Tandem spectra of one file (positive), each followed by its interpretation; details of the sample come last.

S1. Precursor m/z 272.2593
strong (>30%): 254.2486 [C16H32NO+ (loss of H2O)]
medium (5-30%): 238.0139 173.1326 233.8437 161.0478 201.1673 270.7210 131.0542 128.0656 225.2187 236.2362 [C16H30N+ (loss of 2 H2O)] 241.1048 159.0170 257.1472 230.1381
weak (<5%): 241.2070
Interpretation: Ion formula probably C16H34NO2+. Estimated probability 0.84. Eluted at 6.1 min.

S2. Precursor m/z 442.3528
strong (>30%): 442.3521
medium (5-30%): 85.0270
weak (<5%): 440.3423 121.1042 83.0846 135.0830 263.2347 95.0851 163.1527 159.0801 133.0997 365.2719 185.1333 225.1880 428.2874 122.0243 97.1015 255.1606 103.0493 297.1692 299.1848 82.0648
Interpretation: Ion formula probably C25H48NO5+. This scan alone may not settle the call. Eluted at 6.1 min.

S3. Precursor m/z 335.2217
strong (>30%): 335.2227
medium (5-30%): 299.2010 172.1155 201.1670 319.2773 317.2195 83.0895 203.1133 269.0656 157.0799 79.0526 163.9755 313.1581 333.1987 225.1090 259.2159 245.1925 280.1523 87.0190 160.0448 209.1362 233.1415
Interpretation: Composition C20H31O4+; not identified further. Eluted at 6.1 min.

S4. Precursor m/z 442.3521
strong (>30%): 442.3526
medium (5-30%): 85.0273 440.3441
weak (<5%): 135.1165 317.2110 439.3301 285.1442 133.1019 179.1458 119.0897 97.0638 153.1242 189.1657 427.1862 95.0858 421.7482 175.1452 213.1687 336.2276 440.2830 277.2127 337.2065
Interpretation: Ion formula probably C25H48NO5+. This scan alone may not settle the call. Eluted at 6.1 min.

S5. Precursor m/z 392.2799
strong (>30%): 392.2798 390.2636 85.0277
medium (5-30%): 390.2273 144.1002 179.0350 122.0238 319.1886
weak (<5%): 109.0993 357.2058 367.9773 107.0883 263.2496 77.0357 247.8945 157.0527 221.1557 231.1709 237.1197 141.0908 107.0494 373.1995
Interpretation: Composition C23H38NO4+; not identified further. Eluted at 6.1 min.

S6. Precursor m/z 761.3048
strong (>30%): 299.1386 [C17H19N2O3+] 475.1718 [C23H27N2O9+]
medium (5-30%): 476.1748 300.1401 585.2610 [C34H37N2O7+] 477.1774 271.1438 [C16H19N2O2+] 475.1071 [C20H19N4O10+]
weak (<5%): 457.1574 240.1251 586.2809 462.1887 341.1464 607.8443 241.1372 288.2076 370.1452 520.7557 580.3920 161.0972 223.1523 303.2321
Interpretation: Tentatively Bilirubin glucuronide, C=CC1=C(C)C(=Cc2[nH]c(Cc3[nH]c(C=C4NC(=O)C(C)=C4C=C)c(C)c3CCC(=O)O)c(CCC(=O)OC3OC(C(=O)O)C(O)C(O)C3O)c2C)NC1=O or a related isomer (C39H44N4O12, [M+H]+). Class: Tetrapyrroles and derivatives. Estimated probability 0.52. Eluted at 6.2 min.
Chance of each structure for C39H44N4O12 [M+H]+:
  Bilirubin glucuronide, C=CC1=C(C)C(=Cc2[nH]c(Cc3[nH]c(C=C4NC(=O)C(C)=C4C=C)c(C)c3CCC(=O)O)c(CCC(=O)OC3OC(C(=O)O)C(O)C(O)C3O)c2C)NC1=O (0.23)
  mono(glucosyluronic acid)bilirubin, C=CC1=C(C)C(=Cc2[nH]c(Cc3[nH]c(C=C4NC(=O)C(C)=C4C=C)c(C)c3CCC(=O)OC3OC(C(=O)O)C(O)C(O)C3O)c(CCC(=O)O)c2C)NC1=O (0.21)
  C=CC1=C(C)C(=Cc2[nH]c(Cc3[nH]c(C=C4NC(=O)C(C)=C4C=C)c(C)c3CCC(=O)O)c(CCC(=O)OC3C(O)C(O)OC(C(=O)O)C3O)c2C)NC1=O (0.03)
  C=CC1=C(C)C(=Cc2[nH]c(Cc3[nH]c(C=C4NC(=O)C(C)=C4C=C)c(C)c3CCC(=O)O)c(CCC(=O)OC3C(O)OC(C(=O)O)C(O)C3O)c2C)NC1=O (0.03)
  not listed (0.50)

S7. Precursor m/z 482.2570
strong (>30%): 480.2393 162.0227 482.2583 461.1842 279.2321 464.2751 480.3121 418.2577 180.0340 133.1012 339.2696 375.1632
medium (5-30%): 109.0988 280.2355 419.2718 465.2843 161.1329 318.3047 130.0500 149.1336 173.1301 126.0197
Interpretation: Small ions: 161.1329 C12H17+, 133.1012 C10H13+, 130.0500 C5H8NO3+. Eluted at 6.2 min.

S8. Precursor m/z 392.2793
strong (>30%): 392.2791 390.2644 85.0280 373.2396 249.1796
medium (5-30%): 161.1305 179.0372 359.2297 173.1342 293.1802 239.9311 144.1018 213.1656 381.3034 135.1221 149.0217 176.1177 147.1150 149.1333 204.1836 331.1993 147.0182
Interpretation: Ion formula probably C23H38NO4+. Eluted at 6.2 min.

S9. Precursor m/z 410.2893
strong (>30%): 410.2906 [C23H40NO5+ (precursor)]
medium (5-30%): 189.1640 [C14H21+] 408.2103 95.0854 [C7H11+] 119.0846 [C9H11+] 109.1005 [C8H13+] 133.1006 [C10H13+] 107.0849 [C8H11+]
weak (<5%): 147.1174 [C11H15+] 207.1709 79.0549 [C6H7+] 157.0920 186.0322 343.2691 272.2383 [C19H30N+] 395.3337 163.1497 262.2134 391.2861 134.1054 307.1949 188.1604
Interpretation: Ion formula probably C23H40NO5+. Estimated probability 0.82. Eluted at 6.2 min.

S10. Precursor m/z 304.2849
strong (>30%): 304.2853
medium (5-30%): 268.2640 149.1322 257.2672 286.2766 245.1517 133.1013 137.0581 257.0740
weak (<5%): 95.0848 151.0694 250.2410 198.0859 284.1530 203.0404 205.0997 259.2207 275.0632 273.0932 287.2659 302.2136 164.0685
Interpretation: Composition C17H38NO3+; not identified further. Eluted at 6.2 min.

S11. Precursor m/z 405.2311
strong (>30%): 359.1893 [C18H31O5S+ (loss of C2H6O)] 277.2166 [C18H29O2+]
medium (5-30%): 360.1912 161.1315 [C12H17+] 377.1992 [C18H33O6S+ (loss of C2H4)] 173.1183 125.0978 278.2232 [C18H30O2+•] 295.2225 95.0848 [C7H11+] 159.1165 [C12H15+] 151.1119 [C10H15O+] 121.1015 [C9H13+] 149.1312 93.0703 [C7H9+] 131.0891 [C7H15S+] 123.1169 [C9H15+] 135.1135 111.0783 261.2212 [C18H29O+] 109.1002 [C8H13+] 277.1141
Interpretation: Ion formula probably C20H37O6S+. This ion alone may not settle the call. Estimated probability 0.70. Eluted at 6.2 min.

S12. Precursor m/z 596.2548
strong (>30%): 462.2651 480.2726 498.2861 337.2535 [C24H33O+] 463.2724 [C23H43O7S+] 594.3240 227.1427 [C16H19O+] 199.1468 593.3268
medium (5-30%): 208.0635 [C7H14NO4S+] 126.0223 [C2H8NO3S+] 319.2485 338.2644 462.2121 [C25H36NO3S2+] 209.1337 [C16H17+] 578.3577 162.1116 [C7H16NO3+] 335.2399 [C21H35OS+] 400.3250 [C23H46NO2S+] 594.3722 131.0799 234.0753 [C12H12NO4+]
Interpretation: Tentatively 3-Sulfocholyltaurine, CC(CCC(=O)NCCS(=O)(=O)O)C1CCC2C3C(O)CC4CC(OS(=O)(=O)O)CCC4(C)C3CC(O)C12C or a related isomer (C26H45NO10S2, [M+H]+). Estimated probability 0.51. Eluted at 6.2 min.
Chance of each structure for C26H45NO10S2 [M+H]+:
  3-Sulfocholyltaurine, CC(CCC(=O)NCCS(=O)(=O)O)C1CCC2C3C(O)CC4CC(OS(=O)(=O)O)CCC4(C)C3CC(O)C12C (0.19)
  CC(CCC(=O)NCCS(=O)(=O)O)C1CCC2C3C(OS(=O)(=O)O)CC4CC(O)CCC4(C)C3CC(O)C12C (0.07)
  not listed (0.74)

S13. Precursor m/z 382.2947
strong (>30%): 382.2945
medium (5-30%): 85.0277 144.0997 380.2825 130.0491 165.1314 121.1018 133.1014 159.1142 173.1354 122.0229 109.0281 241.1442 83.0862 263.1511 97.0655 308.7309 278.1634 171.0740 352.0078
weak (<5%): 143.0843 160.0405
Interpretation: Ion formula probably C22H40NO4+. Eluted at 6.2 min.

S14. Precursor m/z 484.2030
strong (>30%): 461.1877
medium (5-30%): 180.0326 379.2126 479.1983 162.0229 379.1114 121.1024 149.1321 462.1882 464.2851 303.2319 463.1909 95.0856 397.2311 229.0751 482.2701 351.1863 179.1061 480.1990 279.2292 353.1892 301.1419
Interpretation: Small ions: 149.1321 C11H17+, 95.0856 C7H11+. Eluted at 6.2 min.

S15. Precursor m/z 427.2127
strong (>30%): 347.2564 [C20H36NaO3+ (loss of SO3)] 427.2100 [C20H36NaO6S+ (precursor)] 329.2444 [C20H34NaO2+ (loss of H2O4S)] 345.2498
medium (5-30%): 223.1337 [C13H19O3+] 348.2598 263.1597 95.0873 81.0703 [C6H9+] 363.2504 [C20H36NaO4+ (loss of O2S)] 279.2343 345.2141 347.2202 [C19H32NaO4+ (loss of CH4O2S)] 187.1519 [C11H23S+] 280.2272 211.1503 261.2207 [C18H29O+] 425.2427 327.1361 161.1347 188.7903 184.0778
Interpretation: Ion formula probably C20H36NaO6S+. This scan alone may not settle the call. Estimated probability 0.71. Eluted at 6.2 min.

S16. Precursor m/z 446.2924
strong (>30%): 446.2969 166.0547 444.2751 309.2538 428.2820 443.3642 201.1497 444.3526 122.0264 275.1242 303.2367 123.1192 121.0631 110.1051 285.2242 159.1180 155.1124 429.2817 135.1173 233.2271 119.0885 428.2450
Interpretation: Losses from the precursor: H2O to 428.2820. Small ions: 135.1173 C10H15+. Eluted at 6.3 min.

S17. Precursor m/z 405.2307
strong (>30%): 359.1884 [C18H31O5S+ (loss of C2H6O)] 277.2167 [C18H29O2+]
medium (5-30%): 360.1913 377.1964 295.2266 [C18H31O3+] 109.1013 [C8H13+] 361.1890 121.1003 [C9H13+] 259.2065 [C18H27O+]
weak (<5%): 95.0842 107.0856 [C8H11+] 81.0693 [C6H9+] 173.1195 195.1400 278.2171 93.0695 [C7H9+] 83.0860 [C6H11+] 179.1453 241.1969 165.1308 323.2591 231.2113
Interpretation: Ion formula probably C20H37O6S+. This ion alone may not settle the call. Estimated probability 0.71. Eluted at 6.3 min.

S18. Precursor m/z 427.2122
strong (>30%): 427.2124 [C20H36NaO6S+ (precursor)] 347.2547 [C20H36NaO3+ (loss of SO3)] 329.2459 [C20H34NaO2+ (loss of H2O4S)]
medium (5-30%): 345.2373 279.2325 [C18H31O2+] 330.2480 348.2601 223.1301 [C11H20NaO3+] 263.1570 363.2510 [C20H36NaO4+ (loss of O2S)] 425.3418 131.0878 362.2700 85.0288 [C4H5O2+] 346.2471
weak (<5%): 135.0420 [C6H8NaO2+] 347.2080 353.2425 411.2278 373.2981 274.2601 327.1191
Interpretation: Ion formula probably C20H36NaO6S+. Estimated probability 0.69. Eluted at 6.3 min.

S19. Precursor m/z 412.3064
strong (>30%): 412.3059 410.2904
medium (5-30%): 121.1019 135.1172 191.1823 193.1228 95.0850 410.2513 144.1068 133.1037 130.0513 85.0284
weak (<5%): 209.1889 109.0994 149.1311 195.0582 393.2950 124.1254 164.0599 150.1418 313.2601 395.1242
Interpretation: Ion formula probably C23H42NO5+. Eluted at 6.3 min.

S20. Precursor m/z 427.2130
strong (>30%): 427.2120 [C20H36NaO6S+ (precursor)] 347.2561 [C20H36NaO3+ (loss of SO3)] 329.2455 [C20H34NaO2+ (loss of H2O4S)]
medium (5-30%): 345.2364 279.2312 [C18H31O2+] 363.2513 [C20H36NaO4+ (loss of O2S)] 348.2616 223.1298 [C11H20NaO3+] 263.1621 [C14H24NaO3+] 109.1024 349.2693 327.1256 [C14H24NaO5S+] 330.2428 346.2488 224.1362 364.2499 280.2375
weak (<5%): 164.0368 149.1308 95.0878 327.2325 [C17H36NaO2S+ (loss of C3O4)] 362.2740
Interpretation: Ion formula probably C20H36NaO6S+. Estimated probability 0.73. Eluted at 6.3 min.

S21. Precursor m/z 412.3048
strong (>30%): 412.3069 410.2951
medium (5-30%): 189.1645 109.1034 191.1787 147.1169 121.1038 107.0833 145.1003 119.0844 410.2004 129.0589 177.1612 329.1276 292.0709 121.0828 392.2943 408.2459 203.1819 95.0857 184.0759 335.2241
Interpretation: Ion formula probably C23H42NO5+. Eluted at 6.3 min.

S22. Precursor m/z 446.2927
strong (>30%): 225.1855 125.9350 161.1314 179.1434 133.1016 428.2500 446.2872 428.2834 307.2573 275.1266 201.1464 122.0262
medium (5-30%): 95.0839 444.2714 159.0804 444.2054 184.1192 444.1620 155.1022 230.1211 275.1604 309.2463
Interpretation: Losses from the precursor: H2O to 428.2834. Small ions: 133.1016 C10H13+. Eluted at 6.3 min.

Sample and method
Organism or sample type: Mus musculus
Instrument: maXis
Study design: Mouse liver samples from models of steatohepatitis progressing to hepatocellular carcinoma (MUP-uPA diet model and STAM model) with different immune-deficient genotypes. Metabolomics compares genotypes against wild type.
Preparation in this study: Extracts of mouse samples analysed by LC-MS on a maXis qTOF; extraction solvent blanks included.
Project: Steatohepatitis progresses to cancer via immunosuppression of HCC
Tags: HCC, NAFLD, NASH
MassIVE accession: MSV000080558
